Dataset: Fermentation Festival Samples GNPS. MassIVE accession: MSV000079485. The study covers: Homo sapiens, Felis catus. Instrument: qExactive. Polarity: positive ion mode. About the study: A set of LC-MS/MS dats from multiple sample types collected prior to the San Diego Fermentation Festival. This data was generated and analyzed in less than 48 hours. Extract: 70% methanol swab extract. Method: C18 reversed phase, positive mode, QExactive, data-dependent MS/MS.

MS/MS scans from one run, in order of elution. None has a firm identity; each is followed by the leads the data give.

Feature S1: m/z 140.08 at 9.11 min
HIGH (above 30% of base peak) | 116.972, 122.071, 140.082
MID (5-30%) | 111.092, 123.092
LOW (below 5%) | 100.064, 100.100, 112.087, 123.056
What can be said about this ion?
Fragments with one fitting formula: 122.071 C6H8N3+. No confident formula. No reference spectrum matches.

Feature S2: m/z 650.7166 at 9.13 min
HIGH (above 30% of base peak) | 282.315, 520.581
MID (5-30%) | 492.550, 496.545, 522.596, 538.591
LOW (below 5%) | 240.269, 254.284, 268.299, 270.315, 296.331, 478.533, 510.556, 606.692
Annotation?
No confident formula. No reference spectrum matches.

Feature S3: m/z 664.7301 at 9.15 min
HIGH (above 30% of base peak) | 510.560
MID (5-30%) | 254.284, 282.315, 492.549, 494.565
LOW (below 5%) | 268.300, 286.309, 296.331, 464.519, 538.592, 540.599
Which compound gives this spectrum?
No confident formula. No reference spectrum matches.

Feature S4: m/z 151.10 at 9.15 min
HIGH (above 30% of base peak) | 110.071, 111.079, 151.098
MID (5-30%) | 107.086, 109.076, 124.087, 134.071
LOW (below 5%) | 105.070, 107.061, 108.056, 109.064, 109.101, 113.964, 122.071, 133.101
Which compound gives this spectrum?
Fragments with one fitting formula: 110.071 C5H8N3+, 109.076 C6H9N2+, 107.086 C8H11+. Commonly read as 110.071 (histidine immonium), though other structures fit. No confident formula. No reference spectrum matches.

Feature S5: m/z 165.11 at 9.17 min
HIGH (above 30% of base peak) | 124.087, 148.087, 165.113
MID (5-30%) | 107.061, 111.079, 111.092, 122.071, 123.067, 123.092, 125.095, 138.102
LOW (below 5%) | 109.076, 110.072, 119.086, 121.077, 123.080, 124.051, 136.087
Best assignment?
Fragments with one fitting formula: 111.092 C6H11N2+. No confident formula. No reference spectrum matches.

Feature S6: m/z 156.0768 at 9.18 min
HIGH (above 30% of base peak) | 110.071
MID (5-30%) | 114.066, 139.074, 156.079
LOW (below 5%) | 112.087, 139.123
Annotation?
Fragments with one fitting formula: 114.066 C4H8N3O+, 110.071 C5H8N3+. Commonly read as 110.071 (histidine immonium), though other structures fit. No confident formula. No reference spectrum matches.

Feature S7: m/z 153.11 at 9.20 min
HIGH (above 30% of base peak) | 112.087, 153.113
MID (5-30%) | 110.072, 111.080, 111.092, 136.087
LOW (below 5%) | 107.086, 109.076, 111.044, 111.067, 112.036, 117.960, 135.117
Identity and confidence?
No confident formula. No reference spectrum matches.

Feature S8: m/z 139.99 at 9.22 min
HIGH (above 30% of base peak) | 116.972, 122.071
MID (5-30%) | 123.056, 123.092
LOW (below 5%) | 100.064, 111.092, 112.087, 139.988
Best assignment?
No confident formula. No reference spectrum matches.

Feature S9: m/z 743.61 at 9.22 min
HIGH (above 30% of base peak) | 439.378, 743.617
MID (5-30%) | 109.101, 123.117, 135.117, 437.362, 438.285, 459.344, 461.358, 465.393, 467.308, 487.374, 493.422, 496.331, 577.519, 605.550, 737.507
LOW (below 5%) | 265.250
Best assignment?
Fragments with one fitting formula: 135.117 C10H15+, 123.117 C9H15+, 109.101 C8H13+. No confident formula. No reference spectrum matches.

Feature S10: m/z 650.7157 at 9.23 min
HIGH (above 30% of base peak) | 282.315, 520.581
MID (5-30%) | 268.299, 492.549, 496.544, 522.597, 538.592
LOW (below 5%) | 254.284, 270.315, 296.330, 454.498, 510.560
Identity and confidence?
No confident formula. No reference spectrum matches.

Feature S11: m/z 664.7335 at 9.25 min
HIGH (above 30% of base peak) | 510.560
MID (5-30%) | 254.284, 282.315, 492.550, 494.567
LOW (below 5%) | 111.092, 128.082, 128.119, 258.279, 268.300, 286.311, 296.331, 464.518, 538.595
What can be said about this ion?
No confident formula. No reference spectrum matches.

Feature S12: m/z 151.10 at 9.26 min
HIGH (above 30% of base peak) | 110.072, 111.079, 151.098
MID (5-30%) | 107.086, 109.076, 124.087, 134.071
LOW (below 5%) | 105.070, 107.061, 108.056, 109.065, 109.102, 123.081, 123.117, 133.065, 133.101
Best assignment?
Fragments with one fitting formula: 110.072 C5H8N3+, 109.076 C6H9N2+, 107.086 C8H11+. Commonly read as 110.072 (histidine immonium), though other structures fit. No confident formula. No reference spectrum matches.

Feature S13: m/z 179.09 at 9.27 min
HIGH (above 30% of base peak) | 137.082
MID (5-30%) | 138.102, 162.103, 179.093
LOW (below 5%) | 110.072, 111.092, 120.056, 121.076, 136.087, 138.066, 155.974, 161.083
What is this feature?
Fragments with one fitting formula: 137.082 C6H9N4+. No confident formula. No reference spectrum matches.

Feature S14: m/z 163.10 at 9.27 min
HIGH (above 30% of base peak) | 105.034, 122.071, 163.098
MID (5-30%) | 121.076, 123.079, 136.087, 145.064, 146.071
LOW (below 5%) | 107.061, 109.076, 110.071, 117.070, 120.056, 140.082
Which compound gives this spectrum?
Fragments with one fitting formula: 136.087 C7H10N3+, 121.076 C7H9N2+. No confident formula. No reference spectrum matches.

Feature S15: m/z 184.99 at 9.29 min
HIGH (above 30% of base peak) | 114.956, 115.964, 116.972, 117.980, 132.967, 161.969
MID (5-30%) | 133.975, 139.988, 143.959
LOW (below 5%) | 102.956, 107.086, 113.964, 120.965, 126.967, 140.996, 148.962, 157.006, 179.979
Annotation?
Likely inorganic or metal-containing ion. (p = 0.80)

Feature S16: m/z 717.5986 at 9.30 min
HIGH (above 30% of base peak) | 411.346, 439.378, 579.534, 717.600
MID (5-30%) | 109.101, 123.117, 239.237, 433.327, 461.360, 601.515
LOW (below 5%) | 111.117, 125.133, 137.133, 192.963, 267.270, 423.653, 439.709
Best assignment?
Fragments with one fitting formula: 123.117 C9H15+, 111.117 C8H15+, 109.101 C8H13+. No confident formula. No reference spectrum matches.

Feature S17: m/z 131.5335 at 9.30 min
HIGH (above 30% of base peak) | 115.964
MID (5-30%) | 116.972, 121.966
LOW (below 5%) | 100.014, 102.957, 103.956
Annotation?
Likely inorganic or metal-containing ion. (p = 0.80)

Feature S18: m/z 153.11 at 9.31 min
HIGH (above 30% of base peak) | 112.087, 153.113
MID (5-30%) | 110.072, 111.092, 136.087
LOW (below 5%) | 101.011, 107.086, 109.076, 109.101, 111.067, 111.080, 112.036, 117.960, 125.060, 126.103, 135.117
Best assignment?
No confident formula. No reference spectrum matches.

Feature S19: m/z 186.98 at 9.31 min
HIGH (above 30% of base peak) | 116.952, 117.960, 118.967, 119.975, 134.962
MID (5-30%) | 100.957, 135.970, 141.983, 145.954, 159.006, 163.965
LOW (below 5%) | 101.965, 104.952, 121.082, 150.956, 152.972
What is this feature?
Likely inorganic or metal-containing ion. (p = 0.80)

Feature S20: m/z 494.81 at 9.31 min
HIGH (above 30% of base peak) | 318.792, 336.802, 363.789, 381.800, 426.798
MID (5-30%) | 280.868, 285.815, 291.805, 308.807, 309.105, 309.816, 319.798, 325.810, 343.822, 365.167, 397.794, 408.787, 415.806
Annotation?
Likely inorganic or metal-containing ion. (p = 0.80)

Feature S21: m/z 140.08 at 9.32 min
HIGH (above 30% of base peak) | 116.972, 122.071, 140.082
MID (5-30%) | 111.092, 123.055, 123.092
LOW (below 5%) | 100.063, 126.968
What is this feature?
Fragments with one fitting formula: 123.055 C6H7N2O+, 122.071 C6H8N3+. No confident formula. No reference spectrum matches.

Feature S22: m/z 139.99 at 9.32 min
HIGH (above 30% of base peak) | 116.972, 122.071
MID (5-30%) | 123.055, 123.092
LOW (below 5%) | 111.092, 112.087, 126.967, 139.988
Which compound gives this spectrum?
No confident formula. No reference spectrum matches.

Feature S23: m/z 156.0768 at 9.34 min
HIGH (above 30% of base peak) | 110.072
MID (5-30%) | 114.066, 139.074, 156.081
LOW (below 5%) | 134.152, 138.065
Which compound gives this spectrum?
Fragments with one fitting formula: 114.066 C4H8N3O+, 110.072 C5H8N3+. Commonly read as 110.072 (histidine immonium), though other structures fit. No confident formula. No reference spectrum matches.

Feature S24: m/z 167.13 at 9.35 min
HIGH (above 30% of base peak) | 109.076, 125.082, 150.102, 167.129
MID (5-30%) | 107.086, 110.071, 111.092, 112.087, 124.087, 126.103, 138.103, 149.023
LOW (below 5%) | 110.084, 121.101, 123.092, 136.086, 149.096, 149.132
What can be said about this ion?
Fragments with one fitting formula: 150.102 C8H12N3+, 138.103 C7H12N3+, 126.103 C6H12N3+, 125.082 C5H9N4+, 111.092 C6H11N2+, 110.071 C5H8N3+, 109.076 C6H9N2+, 107.086 C8H11+. No confident formula. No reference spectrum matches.

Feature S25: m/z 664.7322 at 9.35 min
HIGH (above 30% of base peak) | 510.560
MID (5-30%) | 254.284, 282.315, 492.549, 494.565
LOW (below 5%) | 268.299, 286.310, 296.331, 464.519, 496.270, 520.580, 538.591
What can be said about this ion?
No confident formula. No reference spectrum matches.
